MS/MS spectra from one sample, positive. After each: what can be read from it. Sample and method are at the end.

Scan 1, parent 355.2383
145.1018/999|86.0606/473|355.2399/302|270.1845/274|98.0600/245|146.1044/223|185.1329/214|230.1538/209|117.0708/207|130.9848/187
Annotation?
Best ion formula, uncertain: C22H31N2O2+. RT 3.7 min.
Candidates for C22H30N2O2 [M+H]+, with the chance of each: CC12CCC3C(CC=C4CC(O)CCC43C)C1CC(n1ccnc1)C2=O: 15% | not listed: 85%
Assigned peaks: 355.2399 = precursor | 270.1845 = C18H24NO+ (loss of C4H7NO) | 230.1538 = C15H20NO+ | 185.1329 = C14H17+ | 145.1018 = C11H13+ | 117.0708 = C9H9+ | 98.0600 = C5H8NO+ | 86.0606 = C4H8NO+

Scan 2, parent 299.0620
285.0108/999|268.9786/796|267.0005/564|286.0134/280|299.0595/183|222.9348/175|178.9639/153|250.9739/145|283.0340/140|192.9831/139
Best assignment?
Formula: undetermined. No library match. RT 3.7 min.

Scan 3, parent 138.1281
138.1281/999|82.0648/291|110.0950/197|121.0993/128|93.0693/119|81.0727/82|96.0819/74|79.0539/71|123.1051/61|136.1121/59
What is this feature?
The ion is C9H16N+. A better scan would help confirm this. RT 3.8 min.
Assigned peaks: 138.1281 = precursor | 96.0819 = C6H10N+ (loss of C3H6) | 93.0693 = C7H9+ (loss of C2H7N) | 82.0648 = C5H8N+ (loss of C4H8) | 79.0539 = C6H7+ (loss of C3H9N)

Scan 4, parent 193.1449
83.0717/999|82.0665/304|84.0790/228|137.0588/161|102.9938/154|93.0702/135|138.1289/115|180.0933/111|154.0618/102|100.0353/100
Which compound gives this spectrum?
By mass alone: 138.1289 C9H16N+. Formula: undetermined. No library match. RT 3.8 min.

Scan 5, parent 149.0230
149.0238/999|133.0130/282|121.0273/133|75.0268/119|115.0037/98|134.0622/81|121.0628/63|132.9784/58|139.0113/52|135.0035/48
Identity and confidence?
The ion is C8H5O3+. A better scan would help confirm this. RT 3.8 min.

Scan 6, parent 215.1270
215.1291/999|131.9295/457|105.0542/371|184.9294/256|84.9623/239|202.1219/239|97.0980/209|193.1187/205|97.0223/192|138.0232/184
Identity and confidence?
By mass alone: 105.0542 C4H9O3+. Formula: undetermined. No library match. RT 3.8 min.

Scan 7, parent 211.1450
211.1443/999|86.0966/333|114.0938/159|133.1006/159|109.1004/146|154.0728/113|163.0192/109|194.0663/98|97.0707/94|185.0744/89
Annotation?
Best ion formula, uncertain: C11H19N2O2+. RT 3.8 min.

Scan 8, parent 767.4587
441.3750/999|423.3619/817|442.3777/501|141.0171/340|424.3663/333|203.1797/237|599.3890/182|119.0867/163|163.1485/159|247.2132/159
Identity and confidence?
Likely Soyasaponin IV, CC1(C)CC(O)C2(C)CCC3(C)C(=CCC4C5(C)CCC(OC6OC(C(=O)O)C(O)C(O)C6OC6OCC(O)C(O)C6O)C(C)(CO)C5CCC43C)C2C1 or a close isomer (C41H66O13, [M+H]+). RT 3.8 min.
Candidates for C41H66O13 [M+H]+, with the chance of each: Soyasaponin IV, CC1(C)CC(O)C2(C)CCC3(C)C(=CCC4C5(C)CCC(OC6OC(C(=O)O)C(O)C(O)C6OC6OCC(O)C(O)C6O)C(C)(CO)C5CCC43C)C2C1: 17% | CC1(C)CC(O)C2(C)CCC3(C)C(=CCC4C5(C)CCC(OC6OC(C(=O)O)C(O)C(O)C6OC6OC(CO)C(O)C6O)C(C)(CO)C5CCC43C)C2C1: 3% | not listed: 80%
Assigned peaks: 441.3750 = C30H49O2+ | 423.3619 = C30H47O+ | 203.1797 = C15H23+ | 163.1485 = C12H19+ | 119.0867 = C9H11+

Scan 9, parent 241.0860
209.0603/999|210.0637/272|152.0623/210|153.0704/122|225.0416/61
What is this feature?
Ion C15H13O3+, likely [M+H]+ of C15H12O3; structure open. A better scan would help confirm this. RT 3.8 min.
Candidates for C15H12O3 [M+H]+, with the chance of each: Methyl 2-benzoylbenzoate, COC(=O)c1ccccc1C(=O)c1ccccc1: 28% | methyl 2H-benzo[f]isochromene-7-carboxylate, COC(=O)c1cccc2c3c(ccc12)=COCC=3: 5% | methyl 2-(4-formylphenyl)benzoate, COC(=O)c1ccccc1-c1ccc(C=O)cc1: 4% | not listed: 63%
Assigned peaks: 209.0603 = C14H9O2+ (loss of CH4O) | 153.0704 = C12H9+ (loss of C3H4O3) | 152.0623 = C12H8+•

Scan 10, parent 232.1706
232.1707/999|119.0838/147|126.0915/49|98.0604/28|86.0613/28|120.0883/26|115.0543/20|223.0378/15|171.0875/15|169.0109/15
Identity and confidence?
The ion is C15H22NO+. RT 3.9 min.

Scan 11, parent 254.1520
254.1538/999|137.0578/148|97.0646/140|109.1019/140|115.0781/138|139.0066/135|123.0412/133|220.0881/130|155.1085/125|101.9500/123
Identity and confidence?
The ion is C15H21NNaO+. Another ion of the same compound would help confirm this. RT 3.9 min.

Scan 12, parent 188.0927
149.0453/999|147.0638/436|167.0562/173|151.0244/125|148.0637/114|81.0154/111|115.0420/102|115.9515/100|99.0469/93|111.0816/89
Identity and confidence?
Reads as siloxane background ion. A better scan would help confirm this. RT 3.9 min.

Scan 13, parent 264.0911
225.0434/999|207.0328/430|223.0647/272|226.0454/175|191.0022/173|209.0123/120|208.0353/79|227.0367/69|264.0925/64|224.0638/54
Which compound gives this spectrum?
Reads as siloxane background ion. RT 3.9 min.

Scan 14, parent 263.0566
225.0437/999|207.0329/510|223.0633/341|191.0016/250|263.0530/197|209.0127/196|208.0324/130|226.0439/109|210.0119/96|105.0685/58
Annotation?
Reads as siloxane background ion. RT 3.9 min.

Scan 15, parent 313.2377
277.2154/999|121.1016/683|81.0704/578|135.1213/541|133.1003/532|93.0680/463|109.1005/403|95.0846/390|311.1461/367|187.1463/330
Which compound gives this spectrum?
Ion C18H33O4+, likely [M+H]+ of C18H32O4; structure open. Some main peaks are unassigned, so the spectrum may be mixed. RT 3.9 min.

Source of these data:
Species: Eggerthella lenta
Acquired on: maXis
Preparation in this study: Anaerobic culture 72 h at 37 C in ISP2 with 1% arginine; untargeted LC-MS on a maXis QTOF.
Strain: AB8n2
Medium: ISP2 with 1% arginine
Method: maXis
Setting: anaerobic, 37 C
Time: 72 h
Project: UCSF E lenta cultures of 30 isolates
Keywords: culture
